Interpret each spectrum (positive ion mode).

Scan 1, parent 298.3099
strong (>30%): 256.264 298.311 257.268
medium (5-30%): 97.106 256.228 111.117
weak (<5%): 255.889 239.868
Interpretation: Tentatively N-ethylheptadecanamide, CCCCCCCCCCCCCCCCC(=O)NCC or a related isomer (C19H39NO, [M+H]+). Class: Fatty Acyls. A better scan would help confirm this. Eluted at 7.9 min.
Fragment ions: 298.311 C19H40NO+ precursor; 256.264 C16H34NO+ (loss of C3H6); 111.117 C8H15+ (loss of C11H25NO)

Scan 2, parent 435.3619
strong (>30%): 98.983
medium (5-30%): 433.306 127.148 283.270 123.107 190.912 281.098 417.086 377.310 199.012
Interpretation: Tentatively Tris(2-ethylhexyl)phosphate, CCCCC(CC)COP(=O)(OCC(CC)CCCC)OCC(CC)CCCC or a related isomer (C24H51O4P, [M+H]+). Class: Organic phosphoric acids and derivatives. A better scan would help confirm this. Eluted at 7.8 min.
Ranked candidates for C24H51O4P [M+H]+: 0.35 Tris(2-ethylhexyl)phosphate, CCCCC(CC)COP(=O)(OCC(CC)CCCC)OCC(CC)CCCC; 0.07 didodecyl hydrogen phosphate, CCCCCCCCCCCCOP(=O)(O)OCCCCCCCCCCCC; 0.05 trioctyl phosphate, CCCCCCCCOP(=O)(OCCCCCCCC)OCCCCCCCC; 0.53 something else
Fragment ions: 127.148 C9H19+; 98.983 H4O4P+

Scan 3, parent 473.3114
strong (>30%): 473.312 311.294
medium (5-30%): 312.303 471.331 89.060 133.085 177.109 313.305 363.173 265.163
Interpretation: Best ion formula, uncertain: C25H45O8+. Eluted at 8.0 min.
Ranked candidates for C25H44O8 [M+H]+: 0.07 CCC(C)COCCOCCOCCOCCOCCOCCOCCOc1ccccc1; 0.04 CCCCCOCCOCCOCCOCCOCCOCCOCCOc1ccccc1; 0.89 something else
Fragment ions: 473.312 C25H45O8+ precursor; 311.294 C20H39O2+ (loss of C5H6O6); 265.163 C12H25O6+; 133.085 C6H13O3+; 89.060 C4H9O2+

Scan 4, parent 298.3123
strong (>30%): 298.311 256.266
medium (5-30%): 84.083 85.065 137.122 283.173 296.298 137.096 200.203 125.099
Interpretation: Composition C19H40NO+; not identified further. A better scan would help confirm this. Eluted at 7.9 min.

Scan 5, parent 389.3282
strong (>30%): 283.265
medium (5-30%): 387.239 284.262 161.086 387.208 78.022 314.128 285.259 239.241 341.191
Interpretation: Best ion formula, uncertain: C22H45O5+. A better scan would help confirm this. Eluted at 7.7 min.

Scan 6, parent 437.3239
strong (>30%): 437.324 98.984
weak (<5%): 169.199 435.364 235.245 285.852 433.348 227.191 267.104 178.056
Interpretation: Best ion formula, uncertain: C24H46NaO5+. Another ion of the same compound would help confirm this. Eluted at 7.7 min.

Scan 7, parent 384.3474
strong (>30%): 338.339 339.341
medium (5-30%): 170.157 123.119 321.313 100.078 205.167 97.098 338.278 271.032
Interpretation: Composition C23H46NO3+; not identified further. A better scan would help confirm this. Eluted at 7.7 min.

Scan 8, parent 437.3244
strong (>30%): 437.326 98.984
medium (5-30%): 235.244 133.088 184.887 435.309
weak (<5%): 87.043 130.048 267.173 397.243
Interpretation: Best ion formula, uncertain: C24H46NaO5+. Another ion of the same compound would help confirm this. Eluted at 7.7 min.
Fragment ions: 437.326 C24H46NaO5+ precursor; 87.043 C4H7O2+

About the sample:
Source: Homo sapiens
Acquired on: maXis
Study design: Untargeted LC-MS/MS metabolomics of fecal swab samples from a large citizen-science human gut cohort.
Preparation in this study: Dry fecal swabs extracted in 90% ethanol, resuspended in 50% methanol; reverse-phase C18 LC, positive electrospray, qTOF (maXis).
Clinical group: unhealthy (not otherwise specified)
Material: feces
Extract: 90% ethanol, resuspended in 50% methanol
Dataset: AmericanGut3K dataset
